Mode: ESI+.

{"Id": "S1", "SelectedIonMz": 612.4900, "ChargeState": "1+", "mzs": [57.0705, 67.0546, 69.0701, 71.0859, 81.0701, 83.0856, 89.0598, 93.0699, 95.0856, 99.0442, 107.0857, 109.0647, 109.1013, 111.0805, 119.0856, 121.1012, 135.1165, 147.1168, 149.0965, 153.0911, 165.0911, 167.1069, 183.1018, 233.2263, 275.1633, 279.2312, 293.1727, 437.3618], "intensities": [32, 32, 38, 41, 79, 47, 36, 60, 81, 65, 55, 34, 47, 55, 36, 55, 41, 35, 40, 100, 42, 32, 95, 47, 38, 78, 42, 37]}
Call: By mass alone: 147.1168 C11H15+, 135.1165 C10H15+, 119.0856 C9H11+, 109.1013 C8H13+, 107.0857 C8H11+, 95.0856 C7H11+, 93.0699 C7H9+, 89.0598 C4H9O2+, 83.0856 C6H11+, 81.0701 C6H9+, 71.0859 C5H11+, 69.0701 C5H9+, 67.0546 C5H7+, 57.0705 C4H9+. No formula scored well. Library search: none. Retention 5.7 min.

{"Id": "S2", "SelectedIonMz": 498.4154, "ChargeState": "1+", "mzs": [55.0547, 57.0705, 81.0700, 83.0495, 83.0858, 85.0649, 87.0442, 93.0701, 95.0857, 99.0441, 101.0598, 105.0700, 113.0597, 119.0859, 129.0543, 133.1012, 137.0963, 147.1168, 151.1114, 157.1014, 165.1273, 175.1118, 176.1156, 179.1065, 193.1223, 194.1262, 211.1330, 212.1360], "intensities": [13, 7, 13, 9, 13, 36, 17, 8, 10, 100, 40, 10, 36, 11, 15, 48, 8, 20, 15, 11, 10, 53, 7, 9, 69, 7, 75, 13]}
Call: Ion formula probably C29H56NO5+. This ion alone may not settle the call. Retention 5.8 min.
Peaks: m/z 55.0547 C4H7+ | m/z 57.0705 C4H9+ | m/z 81.0700 C6H9+ | m/z 83.0495 C5H7O+ | m/z 83.0858 C6H11+ | m/z 85.0649 C5H9O+ | m/z 87.0442 C4H7O2+ | m/z 93.0701 C7H9+ | m/z 95.0857 C7H11+ | m/z 99.0441 C5H7O2+ | m/z 101.0598 C5H9O2+ | m/z 105.0700 C8H9+ | m/z 113.0597 C6H9O2+ | m/z 119.0859 C9H11+ | m/z 129.0543 C6H9O3+ | m/z 133.1012 C10H13+ | m/z 137.0963 C9H13O+ | m/z 147.1168 C11H15+ | m/z 151.1114 C10H15O+ | m/z 157.1014 C12H13+ | m/z 165.1273 C11H17O+ | m/z 175.1118 C12H15O+ | m/z 179.1065 C11H15O2+ | m/z 193.1223 C12H17O2+ | m/z 211.1330 C12H19O3+

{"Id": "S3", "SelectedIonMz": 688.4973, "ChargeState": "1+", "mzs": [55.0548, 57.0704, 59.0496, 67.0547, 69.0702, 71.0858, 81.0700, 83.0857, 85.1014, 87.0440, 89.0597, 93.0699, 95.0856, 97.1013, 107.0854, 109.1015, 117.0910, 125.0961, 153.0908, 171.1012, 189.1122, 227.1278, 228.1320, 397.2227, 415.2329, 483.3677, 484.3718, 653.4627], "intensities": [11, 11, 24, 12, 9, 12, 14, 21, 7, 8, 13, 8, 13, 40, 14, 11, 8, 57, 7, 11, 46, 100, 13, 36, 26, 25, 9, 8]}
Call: Ion formula probably C37H70NO10+. Retention 5.5 min.
Peaks: m/z 55.0548 C4H7+ | m/z 57.0704 C4H9+ | m/z 59.0496 C3H7O+ | m/z 67.0547 C5H7+ | m/z 69.0702 C5H9+ | m/z 71.0858 C5H11+ | m/z 81.0700 C6H9+ | m/z 83.0857 C6H11+ | m/z 85.1014 C6H13+ | m/z 87.0440 C4H7O2+ | m/z 93.0699 C7H9+ | m/z 95.0856 C7H11+ | m/z 97.1013 C7H13+ | m/z 107.0854 C8H11+ | m/z 109.1015 C8H13+ | m/z 117.0910 C6H13O2+ | m/z 125.0961 C8H13O+ | m/z 153.0908 C9H13O2+ | m/z 171.1012 C9H15O3+ | m/z 189.1122 C9H17O4+ | m/z 227.1278 C12H19O4+ | m/z 415.2329 C21H35O8+ | m/z 483.3677 C28H51O6+ | m/z 653.4627 C37H65O9+ (loss of H2O + NH3)

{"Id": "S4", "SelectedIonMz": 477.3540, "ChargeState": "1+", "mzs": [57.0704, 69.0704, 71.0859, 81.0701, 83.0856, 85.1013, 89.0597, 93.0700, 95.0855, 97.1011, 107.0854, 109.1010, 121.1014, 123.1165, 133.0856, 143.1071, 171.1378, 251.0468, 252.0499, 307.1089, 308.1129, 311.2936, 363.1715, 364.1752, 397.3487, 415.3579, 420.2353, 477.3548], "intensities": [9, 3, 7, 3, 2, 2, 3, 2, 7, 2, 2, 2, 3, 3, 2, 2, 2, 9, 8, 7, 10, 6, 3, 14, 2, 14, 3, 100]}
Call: Ion formula C27H50NaO5+; adduct and structure open. A better scan would help confirm this. Retention 5.6 min.
Peaks: m/z 57.0704 C4H9+ | m/z 69.0704 C5H9+ | m/z 71.0859 C5H11+ | m/z 81.0701 C6H9+ | m/z 83.0856 C6H11+ | m/z 85.1013 C6H13+ | m/z 93.0700 C7H9+ | m/z 95.0855 C7H11+ | m/z 97.1011 C7H13+ | m/z 107.0854 C8H11+ | m/z 109.1010 C8H13+ | m/z 123.1165 C9H15+ | m/z 143.1071 C8H15O2+ | m/z 171.1378 C10H19O2+ | m/z 311.2936 C20H39O2+ | m/z 477.3548 precursor

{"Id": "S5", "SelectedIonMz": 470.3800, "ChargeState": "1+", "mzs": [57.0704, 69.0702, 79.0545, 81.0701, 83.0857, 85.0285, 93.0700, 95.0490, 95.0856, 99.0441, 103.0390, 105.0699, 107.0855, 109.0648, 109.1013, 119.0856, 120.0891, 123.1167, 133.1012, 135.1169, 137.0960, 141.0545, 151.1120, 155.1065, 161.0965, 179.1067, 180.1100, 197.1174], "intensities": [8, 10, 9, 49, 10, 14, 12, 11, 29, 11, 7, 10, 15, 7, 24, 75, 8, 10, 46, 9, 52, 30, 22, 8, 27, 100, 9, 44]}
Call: By mass alone: 135.1169 C10H15+, 133.1012 C10H13+, 123.1167 C9H15+, 119.0856 C9H11+, 109.1013 C8H13+, 107.0855 C8H11+, 105.0699 C8H9+, 103.0390 C4H7O3+, 95.0856 C7H11+, 93.0700 C7H9+, 85.0285 C4H5O2+, 83.0857 C6H11+, 81.0701 C6H9+, 79.0545 C6H7+, 69.0702 C5H9+, 57.0704 C4H9+. No formula scored well. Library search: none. Retention 5.6 min.

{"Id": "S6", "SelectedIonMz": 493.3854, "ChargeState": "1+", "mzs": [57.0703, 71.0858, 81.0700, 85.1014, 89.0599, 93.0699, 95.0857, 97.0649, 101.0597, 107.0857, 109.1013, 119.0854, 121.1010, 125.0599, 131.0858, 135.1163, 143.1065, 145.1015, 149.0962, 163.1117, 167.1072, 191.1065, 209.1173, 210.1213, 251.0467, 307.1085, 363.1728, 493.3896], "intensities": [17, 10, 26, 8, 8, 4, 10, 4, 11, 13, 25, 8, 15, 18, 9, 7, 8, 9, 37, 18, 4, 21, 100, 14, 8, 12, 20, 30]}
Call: By mass alone: 145.1015 C11H13+, 135.1163 C10H15+, 131.0858 C10H11+, 119.0854 C9H11+, 109.1013 C8H13+, 107.0857 C8H11+, 95.0857 C7H11+, 89.0599 C4H9O2+, 85.1014 C6H13+, 81.0700 C6H9+, 71.0858 C5H11+, 57.0703 C4H9+. Ranked ion formulas (unconfirmed): C30H53O5+ (score 0.16, explains 83%). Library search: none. Retention 5.8 min.

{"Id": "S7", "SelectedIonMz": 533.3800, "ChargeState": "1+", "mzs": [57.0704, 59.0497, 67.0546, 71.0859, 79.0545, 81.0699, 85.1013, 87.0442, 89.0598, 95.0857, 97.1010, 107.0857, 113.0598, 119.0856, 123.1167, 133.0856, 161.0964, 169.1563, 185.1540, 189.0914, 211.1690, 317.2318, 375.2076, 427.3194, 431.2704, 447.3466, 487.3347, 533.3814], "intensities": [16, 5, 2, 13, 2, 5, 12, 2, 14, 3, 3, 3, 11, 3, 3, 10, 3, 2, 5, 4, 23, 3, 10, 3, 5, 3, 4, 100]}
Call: Ion C30H54NaO6+, likely [M+Na]+ of C30H54O6; structure open. This ion alone may not settle the call. Retention 5.8 min.
Peaks: m/z 57.0704 C4H9+ | m/z 59.0497 C3H7O+ | m/z 67.0546 C5H7+ | m/z 71.0859 C5H11+ | m/z 79.0545 C6H7+ | m/z 81.0699 C6H9+ | m/z 85.1013 C6H13+ | m/z 87.0442 C4H7O2+ | m/z 95.0857 C7H11+ | m/z 97.1010 C7H13+ | m/z 107.0857 C8H11+ | m/z 113.0598 C6H9O2+ | m/z 119.0856 C9H11+ | m/z 123.1167 C9H15+ | m/z 161.0964 C11H13O+ | m/z 185.1540 C11H21O2+ | m/z 189.0914 C12H13O2+ | m/z 211.1690 C13H23O2+ | m/z 317.2318 C17H33O5+ | m/z 533.3814 precursor

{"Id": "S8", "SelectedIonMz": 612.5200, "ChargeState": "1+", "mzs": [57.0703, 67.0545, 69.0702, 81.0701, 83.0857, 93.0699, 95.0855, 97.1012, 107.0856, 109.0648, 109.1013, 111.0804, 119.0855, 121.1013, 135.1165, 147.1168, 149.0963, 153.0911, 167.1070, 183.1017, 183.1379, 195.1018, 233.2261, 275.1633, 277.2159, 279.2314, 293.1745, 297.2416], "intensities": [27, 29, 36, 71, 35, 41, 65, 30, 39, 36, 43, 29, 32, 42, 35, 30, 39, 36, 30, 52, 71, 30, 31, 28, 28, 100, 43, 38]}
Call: Ion formula probably C36H70NO6+. Retention 5.7 min.
Peaks: m/z 57.0703 C4H9+ | m/z 67.0545 C5H7+ | m/z 69.0702 C5H9+ | m/z 81.0701 C6H9+ | m/z 83.0857 C6H11+ | m/z 93.0699 C7H9+ | m/z 95.0855 C7H11+ | m/z 97.1012 C7H13+ | m/z 107.0856 C8H11+ | m/z 109.0648 C7H9O+ | m/z 109.1013 C8H13+ | m/z 111.0804 C7H11O+ | m/z 119.0855 C9H11+ | m/z 135.1165 C10H15+ | m/z 147.1168 C11H15+ | m/z 149.0963 C10H13O+ | m/z 153.0911 C9H13O2+ | m/z 167.1070 C10H15O2+ | m/z 183.1017 C10H15O3+ | m/z 183.1379 C11H19O2+ | m/z 195.1018 C11H15O3+ | m/z 233.2261 C17H29+ | m/z 275.1633 C17H23O3+ | m/z 277.2159 C18H29O2+ | m/z 279.2314 C18H31O2+ | m/z 293.1745 C17H25O4+ | m/z 297.2416 C18H33O3+

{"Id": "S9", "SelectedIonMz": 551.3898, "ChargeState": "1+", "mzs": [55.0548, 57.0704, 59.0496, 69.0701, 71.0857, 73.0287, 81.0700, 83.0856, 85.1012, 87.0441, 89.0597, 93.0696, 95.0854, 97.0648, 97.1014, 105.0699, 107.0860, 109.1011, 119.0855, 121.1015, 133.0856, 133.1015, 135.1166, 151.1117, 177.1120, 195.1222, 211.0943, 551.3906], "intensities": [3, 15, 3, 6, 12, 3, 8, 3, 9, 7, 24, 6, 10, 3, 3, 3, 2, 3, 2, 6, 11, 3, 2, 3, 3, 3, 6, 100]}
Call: Ion formula probably C30H56NaO7+. This spectrum alone may not be enough to confirm it. Retention 5.6 min.
Peaks: m/z 55.0548 C4H7+ | m/z 57.0704 C4H9+ | m/z 59.0496 C3H7O+ | m/z 69.0701 C5H9+ | m/z 71.0857 C5H11+ | m/z 73.0287 C3H5O2+ | m/z 81.0700 C6H9+ | m/z 83.0856 C6H11+ | m/z 85.1012 C6H13+ | m/z 87.0441 C4H7O2+ | m/z 93.0696 C7H9+ | m/z 95.0854 C7H11+ | m/z 97.0648 C6H9O+ | m/z 97.1014 C7H13+ | m/z 105.0699 C8H9+ | m/z 107.0860 C8H11+ | m/z 109.1011 C8H13+ | m/z 119.0855 C9H11+ | m/z 133.1015 C10H13+ | m/z 135.1166 C10H15+ | m/z 151.1117 C10H15O+ | m/z 195.1222 C8H19O5+ | m/z 211.0943 C9H16NaO4+ | m/z 551.3906 precursor

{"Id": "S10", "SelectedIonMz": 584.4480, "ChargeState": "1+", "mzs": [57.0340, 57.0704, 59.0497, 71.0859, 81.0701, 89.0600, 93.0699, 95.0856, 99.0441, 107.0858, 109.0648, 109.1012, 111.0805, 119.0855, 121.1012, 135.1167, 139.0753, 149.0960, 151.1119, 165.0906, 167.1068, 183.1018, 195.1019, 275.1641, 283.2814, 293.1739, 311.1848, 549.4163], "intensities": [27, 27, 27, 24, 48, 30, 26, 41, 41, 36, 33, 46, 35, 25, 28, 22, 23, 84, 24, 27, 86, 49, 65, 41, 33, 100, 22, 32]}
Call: Ion formula probably C33H62NO7+. Retention 5.7 min.
Peaks: m/z 57.0340 C3H5O+ | m/z 57.0704 C4H9+ | m/z 59.0497 C3H7O+ | m/z 71.0859 C5H11+ | m/z 81.0701 C6H9+ | m/z 93.0699 C7H9+ | m/z 95.0856 C7H11+ | m/z 99.0441 C5H7O2+ | m/z 107.0858 C8H11+ | m/z 109.0648 C7H9O+ | m/z 109.1012 C8H13+ | m/z 111.0805 C7H11O+ | m/z 119.0855 C9H11+ | m/z 135.1167 C10H15+ | m/z 139.0753 C8H11O2+ | m/z 149.0960 C10H13O+ | m/z 151.1119 C10H15O+ | m/z 165.0906 C10H13O2+ | m/z 167.1068 C10H15O2+ | m/z 183.1018 C10H15O3+ | m/z 195.1019 C11H15O3+ | m/z 275.1641 C17H23O3+ | m/z 293.1739 C17H25O4+ | m/z 311.1848 C17H27O5+ | m/z 549.4163 C33H57O6+ (loss of H2O + NH3)

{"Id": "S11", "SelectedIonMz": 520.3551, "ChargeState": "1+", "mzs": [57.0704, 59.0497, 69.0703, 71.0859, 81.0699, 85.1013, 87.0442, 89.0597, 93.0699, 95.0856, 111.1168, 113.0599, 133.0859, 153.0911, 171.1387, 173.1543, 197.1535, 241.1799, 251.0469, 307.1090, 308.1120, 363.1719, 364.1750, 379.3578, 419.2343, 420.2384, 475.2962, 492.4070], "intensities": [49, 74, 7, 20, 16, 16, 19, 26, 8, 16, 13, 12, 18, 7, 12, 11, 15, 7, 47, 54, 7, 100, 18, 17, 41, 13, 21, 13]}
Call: Ion C30H51NO4P+, likely [M+NH4]+ of C30H47O4P; structure open. Retention 5.6 min.
Chance of each structure for C30H47O4P [M+NH4]+: bis(2,4-ditert-butylphenyl) ethyl phosphate, CCOP(=O)(Oc1ccc(C(C)(C)C)cc1C(C)(C)C)Oc1ccc(C(C)(C)C)cc1C(C)(C)C 0.45 | none of these 0.55
Peaks: m/z 57.0704 C4H9+ | m/z 59.0497 C3H7O+ | m/z 69.0703 C5H9+ | m/z 71.0859 C5H11+ | m/z 81.0699 C6H9+ | m/z 85.1013 C6H13+ | m/z 93.0699 C7H9+ | m/z 95.0856 C7H11+ | m/z 111.1168 C8H15+ | m/z 251.0469 C12H12O4P+ | m/z 307.1090 C16H20O4P+ | m/z 363.1719 C20H28O4P+ | m/z 419.2343 C24H36O4P+ | m/z 475.2962 C28H44O4P+ (loss of C2H7N)

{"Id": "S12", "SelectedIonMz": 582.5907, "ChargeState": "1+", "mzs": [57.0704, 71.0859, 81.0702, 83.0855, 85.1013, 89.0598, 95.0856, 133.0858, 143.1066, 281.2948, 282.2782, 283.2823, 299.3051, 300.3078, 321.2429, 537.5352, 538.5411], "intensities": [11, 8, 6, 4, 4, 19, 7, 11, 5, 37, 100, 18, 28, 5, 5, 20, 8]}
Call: Ion formula probably C36H76N3O2+. Retention 5.6 min.
Chance of each structure for C36H72N2O2 [M+NH4]+: N-[2-(hexadecanoylamino)ethyl]octadecanamide, CCCCCCCCCCCCCCCCCC(=O)NCCNC(=O)CCCCCCCCCCCCCCC 0.16 | none of these 0.84
Peaks: m/z 57.0704 C4H9+ | m/z 71.0859 C5H11+ | m/z 81.0702 C6H9+ | m/z 83.0855 C6H11+ | m/z 85.1013 C6H13+ | m/z 95.0856 C7H11+ | m/z 143.1066 C8H15O2+ | m/z 281.2948 C18H37N2+ | m/z 282.2782 C18H36NO+ | m/z 299.3051 C18H39N2O+ | m/z 537.5352 C34H69N2O2+ (loss of C2H7N)

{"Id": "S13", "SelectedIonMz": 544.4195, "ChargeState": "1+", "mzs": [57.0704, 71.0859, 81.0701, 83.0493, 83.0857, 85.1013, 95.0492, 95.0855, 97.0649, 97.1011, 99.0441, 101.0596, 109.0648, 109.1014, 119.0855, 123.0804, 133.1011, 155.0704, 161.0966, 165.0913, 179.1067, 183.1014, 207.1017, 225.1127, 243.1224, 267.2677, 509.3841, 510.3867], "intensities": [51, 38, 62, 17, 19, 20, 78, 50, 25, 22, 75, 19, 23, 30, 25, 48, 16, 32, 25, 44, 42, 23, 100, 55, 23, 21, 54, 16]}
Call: Ion C30H58NO7+, likely [M+NH4]+ of C30H54O7; structure open. Retention 5.6 min.
Peaks: m/z 57.0704 C4H9+ | m/z 71.0859 C5H11+ | m/z 81.0701 C6H9+ | m/z 83.0493 C5H7O+ | m/z 83.0857 C6H11+ | m/z 85.1013 C6H13+ | m/z 95.0492 C6H7O+ | m/z 95.0855 C7H11+ | m/z 97.0649 C6H9O+ | m/z 97.1011 C7H13+ | m/z 99.0441 C5H7O2+ | m/z 101.0596 C5H9O2+ | m/z 109.0648 C7H9O+ | m/z 109.1014 C8H13+ | m/z 119.0855 C9H11+ | m/z 123.0804 C8H11O+ | m/z 133.1011 C10H13+ | m/z 155.0704 C8H11O3+ | m/z 161.0966 C11H13O+ | m/z 165.0913 C10H13O2+ | m/z 179.1067 C11H15O2+ | m/z 183.1014 C10H15O3+ | m/z 207.1017 C12H15O3+ | m/z 225.1127 C12H17O4+ | m/z 243.1224 C12H19O5+ | m/z 267.2677 C18H35O+ | m/z 509.3841 C30H53O6+ (loss of H2O + NH3)

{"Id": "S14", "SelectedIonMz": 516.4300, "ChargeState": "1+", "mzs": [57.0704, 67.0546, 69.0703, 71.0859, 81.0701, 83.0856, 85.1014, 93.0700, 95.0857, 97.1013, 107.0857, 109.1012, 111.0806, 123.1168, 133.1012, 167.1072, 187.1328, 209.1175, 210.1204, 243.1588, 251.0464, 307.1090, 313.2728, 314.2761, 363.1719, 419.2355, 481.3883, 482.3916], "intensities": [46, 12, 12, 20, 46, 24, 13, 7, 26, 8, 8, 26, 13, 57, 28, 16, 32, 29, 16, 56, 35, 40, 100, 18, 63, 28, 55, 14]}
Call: Ion formula probably C29H58NO6+. Retention 5.6 min.
Peaks: m/z 57.0704 C4H9+ | m/z 67.0546 C5H7+ | m/z 69.0703 C5H9+ | m/z 71.0859 C5H11+ | m/z 81.0701 C6H9+ | m/z 83.0856 C6H11+ | m/z 85.1014 C6H13+ | m/z 93.0700 C7H9+ | m/z 95.0857 C7H11+ | m/z 97.1013 C7H13+ | m/z 107.0857 C8H11+ | m/z 109.1012 C8H13+ | m/z 111.0806 C7H11O+ | m/z 123.1168 C9H15+ | m/z 133.1012 C10H13+ | m/z 167.1072 C10H15O2+ | m/z 187.1328 C10H19O3+ | m/z 209.1175 C12H17O3+ | m/z 243.1588 C13H23O4+ | m/z 313.2728 C19H37O3+ | m/z 481.3883 C29H53O5+ (loss of H2O + NH3)

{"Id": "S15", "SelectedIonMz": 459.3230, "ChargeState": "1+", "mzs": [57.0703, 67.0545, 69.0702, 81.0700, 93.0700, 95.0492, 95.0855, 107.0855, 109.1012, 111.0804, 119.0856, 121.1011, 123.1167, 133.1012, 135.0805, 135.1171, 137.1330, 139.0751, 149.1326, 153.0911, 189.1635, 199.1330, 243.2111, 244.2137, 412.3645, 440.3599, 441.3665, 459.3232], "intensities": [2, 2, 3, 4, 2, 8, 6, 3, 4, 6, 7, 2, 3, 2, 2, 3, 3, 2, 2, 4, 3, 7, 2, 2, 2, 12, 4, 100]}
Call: By mass alone: 149.1326 C11H17+, 137.1330 C10H17+, 135.1171 C10H15+, 133.1012 C10H13+, 123.1167 C9H15+, 119.0856 C9H11+, 109.1012 C8H13+, 107.0855 C8H11+, 95.0855 C7H11+, 93.0700 C7H9+, 81.0700 C6H9+, 69.0702 C5H9+, 67.0545 C5H7+, 57.0703 C4H9+. No formula scored well. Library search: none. Retention 5.6 min.

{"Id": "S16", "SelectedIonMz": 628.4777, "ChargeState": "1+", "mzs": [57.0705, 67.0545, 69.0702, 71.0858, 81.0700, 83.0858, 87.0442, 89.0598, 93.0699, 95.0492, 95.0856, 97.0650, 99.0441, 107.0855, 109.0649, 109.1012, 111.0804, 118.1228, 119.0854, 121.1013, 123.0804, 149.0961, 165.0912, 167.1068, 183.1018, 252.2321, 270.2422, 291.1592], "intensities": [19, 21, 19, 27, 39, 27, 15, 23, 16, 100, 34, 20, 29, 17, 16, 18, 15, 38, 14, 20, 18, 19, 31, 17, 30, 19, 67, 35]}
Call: Ion formula probably C35H66NO8+. Retention 5.7 min.
Peaks: m/z 57.0705 C4H9+ | m/z 67.0545 C5H7+ | m/z 69.0702 C5H9+ | m/z 71.0858 C5H11+ | m/z 81.0700 C6H9+ | m/z 83.0858 C6H11+ | m/z 87.0442 C4H7O2+ | m/z 93.0699 C7H9+ | m/z 95.0492 C6H7O+ | m/z 95.0856 C7H11+ | m/z 97.0650 C6H9O+ | m/z 99.0441 C5H7O2+ | m/z 107.0855 C8H11+ | m/z 109.0649 C7H9O+ | m/z 109.1012 C8H13+ | m/z 111.0804 C7H11O+ | m/z 119.0854 C9H11+ | m/z 123.0804 C8H11O+ | m/z 149.0961 C10H13O+ | m/z 165.0912 C10H13O2+ | m/z 167.1068 C10H15O2+ | m/z 183.1018 C10H15O3+ | m/z 252.2321 C16H30NO+ | m/z 270.2422 C16H32NO2+ | m/z 291.1592 C17H23O4+

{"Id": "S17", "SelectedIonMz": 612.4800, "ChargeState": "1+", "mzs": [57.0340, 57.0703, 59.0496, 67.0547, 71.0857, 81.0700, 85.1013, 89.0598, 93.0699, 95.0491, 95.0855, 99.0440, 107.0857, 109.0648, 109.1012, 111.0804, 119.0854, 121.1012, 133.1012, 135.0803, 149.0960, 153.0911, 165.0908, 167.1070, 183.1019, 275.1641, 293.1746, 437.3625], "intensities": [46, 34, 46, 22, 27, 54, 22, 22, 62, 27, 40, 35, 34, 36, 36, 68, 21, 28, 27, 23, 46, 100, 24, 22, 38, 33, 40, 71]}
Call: Ion C35H66NO7+, likely [M+NH4]+ of C35H62O7; structure open. A better scan would help confirm this. Retention 5.8 min.
Peaks: m/z 57.0340 C3H5O+ | m/z 57.0703 C4H9+ | m/z 59.0496 C3H7O+ | m/z 67.0547 C5H7+ | m/z 71.0857 C5H11+ | m/z 81.0700 C6H9+ | m/z 85.1013 C6H13+ | m/z 93.0699 C7H9+ | m/z 95.0491 C6H7O+ | m/z 95.0855 C7H11+ | m/z 99.0440 C5H7O2+ | m/z 107.0857 C8H11+ | m/z 109.0648 C7H9O+ | m/z 109.1012 C8H13+ | m/z 111.0804 C7H11O+ | m/z 119.0854 C9H11+ | m/z 133.1012 C10H13+ | m/z 135.0803 C9H11O+ | m/z 149.0960 C10H13O+ | m/z 153.0911 C9H13O2+ | m/z 165.0908 C10H13O2+ | m/z 167.1070 C10H15O2+ | m/z 183.1019 C10H15O3+ | m/z 275.1641 C17H23O3+ | m/z 293.1746 C17H25O4+ | m/z 437.3625 C27H49O4+

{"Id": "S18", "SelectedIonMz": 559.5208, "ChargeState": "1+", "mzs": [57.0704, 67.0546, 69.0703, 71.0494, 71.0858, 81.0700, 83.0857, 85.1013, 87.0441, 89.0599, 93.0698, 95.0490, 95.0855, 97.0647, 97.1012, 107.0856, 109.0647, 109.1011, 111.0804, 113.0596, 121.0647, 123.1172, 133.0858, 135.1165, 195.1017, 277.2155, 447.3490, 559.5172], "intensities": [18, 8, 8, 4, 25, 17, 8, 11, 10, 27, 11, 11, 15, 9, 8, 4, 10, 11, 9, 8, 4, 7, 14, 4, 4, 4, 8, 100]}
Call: Ion formula probably C34H68N2NaO2+. This ion alone may not settle the call. Retention 5.6 min.
Peaks: m/z 57.0704 C4H9+ | m/z 67.0546 C5H7+ | m/z 69.0703 C5H9+ | m/z 71.0494 C4H7O+ | m/z 71.0858 C5H11+ | m/z 81.0700 C6H9+ | m/z 83.0857 C6H11+ | m/z 85.1013 C6H13+ | m/z 87.0441 C4H7O2+ | m/z 93.0698 C7H9+ | m/z 95.0490 C6H7O+ | m/z 95.0855 C7H11+ | m/z 97.0647 C6H9O+ | m/z 97.1012 C7H13+ | m/z 107.0856 C8H11+ | m/z 109.0647 C7H9O+ | m/z 109.1011 C8H13+ | m/z 111.0804 C7H11O+ | m/z 113.0596 C6H9O2+ | m/z 121.0647 C8H9O+ | m/z 123.1172 C9H15+ | m/z 135.1165 C10H15+ | m/z 559.5172 precursor

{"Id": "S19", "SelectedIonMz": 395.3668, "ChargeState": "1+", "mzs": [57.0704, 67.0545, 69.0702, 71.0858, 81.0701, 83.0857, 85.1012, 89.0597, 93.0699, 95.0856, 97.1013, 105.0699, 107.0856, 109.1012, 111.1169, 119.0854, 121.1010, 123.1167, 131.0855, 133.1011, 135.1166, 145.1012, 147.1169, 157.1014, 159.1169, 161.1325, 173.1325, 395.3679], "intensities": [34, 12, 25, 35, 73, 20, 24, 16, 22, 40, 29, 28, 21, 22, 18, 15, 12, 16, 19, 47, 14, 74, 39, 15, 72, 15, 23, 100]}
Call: Ion C29H47+, likely [M+H-2H2O]+ of C29H50O2; structure open. Retention 5.8 min.
Peaks: m/z 57.0704 C4H9+ | m/z 67.0545 C5H7+ | m/z 69.0702 C5H9+ | m/z 71.0858 C5H11+ | m/z 81.0701 C6H9+ | m/z 83.0857 C6H11+ | m/z 85.1012 C6H13+ | m/z 93.0699 C7H9+ | m/z 95.0856 C7H11+ | m/z 97.1013 C7H13+ | m/z 105.0699 C8H9+ | m/z 107.0856 C8H11+ | m/z 109.1012 C8H13+ | m/z 111.1169 C8H15+ | m/z 119.0854 C9H11+ | m/z 123.1167 C9H15+ | m/z 131.0855 C10H11+ | m/z 133.1011 C10H13+ | m/z 135.1166 C10H15+ | m/z 145.1012 C11H13+ | m/z 147.1169 C11H15+ | m/z 157.1014 C12H13+ | m/z 159.1169 C12H15+ | m/z 161.1325 C12H17+ | m/z 173.1325 C13H17+ | m/z 395.3679 precursor

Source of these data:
Organism or sample type: Homo sapiens
Instrument: Q Exactive
Time: day 7
Method: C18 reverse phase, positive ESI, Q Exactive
Material: oral cavity swab
Extract: ethanol-water (9:1)
Tags: SEED, untargeted metabolomics, fecal
